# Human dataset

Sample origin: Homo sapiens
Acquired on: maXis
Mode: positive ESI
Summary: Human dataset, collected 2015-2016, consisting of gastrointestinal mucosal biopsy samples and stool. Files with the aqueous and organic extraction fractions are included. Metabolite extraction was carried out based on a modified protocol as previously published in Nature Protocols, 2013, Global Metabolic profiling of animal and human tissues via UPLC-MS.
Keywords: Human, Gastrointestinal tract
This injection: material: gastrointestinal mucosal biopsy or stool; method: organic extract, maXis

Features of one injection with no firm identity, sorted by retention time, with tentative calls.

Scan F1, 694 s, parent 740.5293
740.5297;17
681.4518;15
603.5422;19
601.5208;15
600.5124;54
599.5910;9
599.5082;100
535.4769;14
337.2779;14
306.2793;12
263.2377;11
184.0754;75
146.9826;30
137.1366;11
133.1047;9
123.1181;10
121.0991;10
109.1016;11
Precursor loses C3H9N to 681.4518, C2H8NO4P to 599.5082. Small ions: 109.1016 C8H13+. No confident formula. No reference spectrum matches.

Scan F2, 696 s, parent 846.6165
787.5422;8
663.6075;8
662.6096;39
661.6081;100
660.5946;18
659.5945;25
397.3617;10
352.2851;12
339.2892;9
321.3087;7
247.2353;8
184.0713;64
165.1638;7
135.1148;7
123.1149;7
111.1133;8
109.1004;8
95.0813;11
C46H89NO10P+; most likely C46H88NO10P as [M+H]+. No structure assigned. Likely class: Glycerophospholipids. Estimated probability 0.89.
Peak assignments: 109.1004: C8H13+; 165.1638: C12H21+; 339.2892: C21H39O3+; 352.2851: C21H38NO3+; 659.5945: C43H79O4+; 661.6081: C43H81O4+; 787.5422: C43H80O10P+ loss of C3H9N

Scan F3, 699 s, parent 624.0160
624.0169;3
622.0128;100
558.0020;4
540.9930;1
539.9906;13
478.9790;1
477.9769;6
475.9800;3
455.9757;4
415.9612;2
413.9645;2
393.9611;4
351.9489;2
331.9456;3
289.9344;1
Likely inorganic or metal-containing ion. Estimated probability 0.80.

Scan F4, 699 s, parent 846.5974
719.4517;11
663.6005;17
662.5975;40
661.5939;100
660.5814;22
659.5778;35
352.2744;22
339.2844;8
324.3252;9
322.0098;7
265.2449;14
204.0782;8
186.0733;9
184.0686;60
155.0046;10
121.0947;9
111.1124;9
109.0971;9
Tentative composition C49H85NO8P+.

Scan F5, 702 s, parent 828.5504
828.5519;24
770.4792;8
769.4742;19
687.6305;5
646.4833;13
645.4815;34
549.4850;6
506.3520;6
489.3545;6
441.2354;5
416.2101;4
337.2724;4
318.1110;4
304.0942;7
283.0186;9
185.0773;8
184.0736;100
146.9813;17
C48H79NO8P+; most likely C48H78NO8P as [M+H]+. No structure assigned. Likely class: Glycerophospholipids. Estimated probability 0.84.
Peak assignments: 337.2724: C21H37O3+; 489.3545: C30H49O5+; 549.4850: C35H65O4+; 769.4742: C45H70O8P+ loss of C3H9N; 828.5519: C48H79NO8P+ (precursor)

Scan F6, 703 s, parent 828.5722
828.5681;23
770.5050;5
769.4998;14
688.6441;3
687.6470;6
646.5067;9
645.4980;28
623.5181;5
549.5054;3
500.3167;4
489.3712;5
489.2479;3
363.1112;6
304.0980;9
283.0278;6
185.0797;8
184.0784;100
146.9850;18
Tentative composition C43H84NNaO10P+. This ion alone may not settle the call.

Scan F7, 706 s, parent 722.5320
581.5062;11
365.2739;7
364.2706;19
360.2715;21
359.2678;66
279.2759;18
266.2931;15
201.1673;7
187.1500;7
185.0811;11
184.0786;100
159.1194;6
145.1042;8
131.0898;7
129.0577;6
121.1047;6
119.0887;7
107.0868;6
Tentative composition C38H77NO9P+. Much of the strong signal is not assigned to this ion.

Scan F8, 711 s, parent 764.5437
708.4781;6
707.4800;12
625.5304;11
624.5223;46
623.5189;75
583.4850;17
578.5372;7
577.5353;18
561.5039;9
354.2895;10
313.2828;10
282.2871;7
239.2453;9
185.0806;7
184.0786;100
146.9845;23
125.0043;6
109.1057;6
Tentative composition C40H79NO10P+. Likely class: Glycerophospholipids. This scan alone may not settle the call. Estimated probability 0.76.
Peak assignments: 146.9845: C4H4O4P+; 561.5039: C33H69O6+; 623.5189: C38H71O6+; 625.5304: C38H74O4P+; 707.4800: C37H72O10P+ loss of C3H7N; 708.4781: C36H71NO10P+ loss of C4H8

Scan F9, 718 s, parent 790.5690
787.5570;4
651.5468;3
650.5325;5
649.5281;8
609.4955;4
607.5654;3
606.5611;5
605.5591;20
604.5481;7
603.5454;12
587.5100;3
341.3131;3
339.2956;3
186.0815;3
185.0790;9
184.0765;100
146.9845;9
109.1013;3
Tentative composition C46H81NO7P+.

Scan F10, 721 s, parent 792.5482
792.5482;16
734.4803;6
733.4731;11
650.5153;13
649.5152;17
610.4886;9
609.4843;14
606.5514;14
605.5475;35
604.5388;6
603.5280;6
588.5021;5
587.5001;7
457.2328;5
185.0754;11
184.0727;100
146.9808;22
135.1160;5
Tentative composition C45H79NO8P+. This scan alone may not settle the call. Estimated probability 0.70.
Peak assignments: 135.1160: C10H15+; 457.2328: C23H38O7P+; 587.5001: C38H67O4+; 605.5475: C39H73O4+; 733.4731: C42H70O8P+ loss of C3H9N; 792.5482: C45H79NO8P+ (precursor)

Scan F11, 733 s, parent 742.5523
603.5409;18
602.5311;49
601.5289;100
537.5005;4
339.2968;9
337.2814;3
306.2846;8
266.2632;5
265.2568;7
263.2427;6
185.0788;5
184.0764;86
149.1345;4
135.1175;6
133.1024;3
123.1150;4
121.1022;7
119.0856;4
Precursor loses C2H8NO4P to 601.5289. Small ions: 135.1175 C10H15+. No confident formula. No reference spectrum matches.

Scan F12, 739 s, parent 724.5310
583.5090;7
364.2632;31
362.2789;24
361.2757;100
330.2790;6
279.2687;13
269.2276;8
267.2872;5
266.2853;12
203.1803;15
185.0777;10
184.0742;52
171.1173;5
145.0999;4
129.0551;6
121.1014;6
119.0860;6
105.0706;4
Tentative composition C41H75NO7P+. Likely class: Glycerophospholipids. This scan alone may not settle the call. Estimated probability 0.87.
Peak assignments: 105.0706: C8H9+; 119.0860: C9H11+; 121.1014: C9H13+; 129.0551: C6H9O3+; 145.0999: C11H13+; 171.1173: C13H15+; 279.2687: C19H35O+; 330.2790: C22H36NO+; 364.2632: C25H34NO+; 583.5090: C39H67O3+

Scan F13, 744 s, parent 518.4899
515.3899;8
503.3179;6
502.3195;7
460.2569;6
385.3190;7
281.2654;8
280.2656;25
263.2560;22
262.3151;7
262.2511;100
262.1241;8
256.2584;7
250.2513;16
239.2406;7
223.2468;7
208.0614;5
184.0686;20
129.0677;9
Tentatively the lipid Cer 34:2;O2 (C34H65NO3, [M+H-H2O]+). This scan alone may not settle the call. Estimated probability 0.57.
Peak assignments: 250.2513: C17H32N+; 262.2511: C18H32N+

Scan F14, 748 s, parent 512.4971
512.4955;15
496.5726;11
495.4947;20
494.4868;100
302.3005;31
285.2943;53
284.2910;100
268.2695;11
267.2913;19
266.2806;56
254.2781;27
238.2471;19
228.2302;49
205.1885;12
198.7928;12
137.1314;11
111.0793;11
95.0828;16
Precursor loses H2O to 494.4868. No confident formula. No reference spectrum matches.

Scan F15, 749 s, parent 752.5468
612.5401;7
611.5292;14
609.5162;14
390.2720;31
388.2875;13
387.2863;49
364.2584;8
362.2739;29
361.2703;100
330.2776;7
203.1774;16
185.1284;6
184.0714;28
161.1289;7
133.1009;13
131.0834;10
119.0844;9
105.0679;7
Precursor loses C2H8NO4P to 611.5292. Small ions: 133.1009 C10H13+. No confident formula. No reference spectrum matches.

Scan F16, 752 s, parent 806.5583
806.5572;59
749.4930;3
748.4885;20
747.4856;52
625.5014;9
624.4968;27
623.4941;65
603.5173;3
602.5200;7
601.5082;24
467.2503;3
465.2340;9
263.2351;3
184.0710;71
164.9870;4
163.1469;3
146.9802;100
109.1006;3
Tentative composition C44H82NNaO8P+. Likely class: Glycerophospholipids. Estimated probability 0.74.
Peak assignments: 146.9802: C2H5NaO4P+; 465.2340: C23H39NaO6P+; 747.4856: C41H73NaO8P+ loss of C3H9N; 806.5572: C44H82NNaO8P+ (precursor)

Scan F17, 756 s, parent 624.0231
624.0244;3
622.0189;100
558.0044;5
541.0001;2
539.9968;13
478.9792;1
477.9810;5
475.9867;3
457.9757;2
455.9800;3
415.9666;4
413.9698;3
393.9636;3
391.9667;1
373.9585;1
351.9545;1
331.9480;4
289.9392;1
Likely inorganic or metal-containing ion. Estimated probability 0.80.

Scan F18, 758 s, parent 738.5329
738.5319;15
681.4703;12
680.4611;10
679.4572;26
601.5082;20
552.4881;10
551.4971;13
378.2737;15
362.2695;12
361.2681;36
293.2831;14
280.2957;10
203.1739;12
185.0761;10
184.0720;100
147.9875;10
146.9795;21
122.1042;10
Tentative composition C40H78NNaO7P+. This ion alone may not settle the call. Estimated probability 0.57.
Peak assignments: 293.2831: C20H37O+; 361.2681: C21H38NaO3+; 738.5319: C40H78NNaO7P+ (precursor)

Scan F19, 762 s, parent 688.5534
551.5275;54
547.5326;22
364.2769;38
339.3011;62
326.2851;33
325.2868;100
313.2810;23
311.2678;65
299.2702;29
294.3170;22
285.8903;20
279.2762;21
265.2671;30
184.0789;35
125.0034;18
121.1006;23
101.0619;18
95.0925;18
Precursor loses C2H8NO4P to 547.5326. Small ions: 121.1006 C9H13+. No confident formula. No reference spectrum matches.

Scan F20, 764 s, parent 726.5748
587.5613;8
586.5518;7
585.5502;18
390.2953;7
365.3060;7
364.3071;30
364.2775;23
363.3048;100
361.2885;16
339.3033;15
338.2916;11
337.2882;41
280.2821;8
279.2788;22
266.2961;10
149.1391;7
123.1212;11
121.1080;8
Small ions: 149.1391 C5H17N4O+. No confident formula. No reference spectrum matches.

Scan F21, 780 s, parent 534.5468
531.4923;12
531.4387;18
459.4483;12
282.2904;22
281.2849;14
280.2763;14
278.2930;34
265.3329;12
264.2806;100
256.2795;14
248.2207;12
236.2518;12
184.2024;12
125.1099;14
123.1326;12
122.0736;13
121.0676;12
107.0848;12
Small ions: 107.0848 C8H11+. No confident formula. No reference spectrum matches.

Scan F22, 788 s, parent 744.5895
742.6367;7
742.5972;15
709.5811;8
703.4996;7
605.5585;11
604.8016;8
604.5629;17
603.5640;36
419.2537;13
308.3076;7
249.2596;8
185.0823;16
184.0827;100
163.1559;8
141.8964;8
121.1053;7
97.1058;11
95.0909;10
Tentative composition C42H83NO7P+.

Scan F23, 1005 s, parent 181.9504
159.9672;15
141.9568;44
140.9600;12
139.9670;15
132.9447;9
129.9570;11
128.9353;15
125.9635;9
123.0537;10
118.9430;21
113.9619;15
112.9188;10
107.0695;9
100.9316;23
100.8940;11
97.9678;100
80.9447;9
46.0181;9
Likely inorganic or metal-containing ion. This scan alone may not settle the call. Estimated probability 0.78.
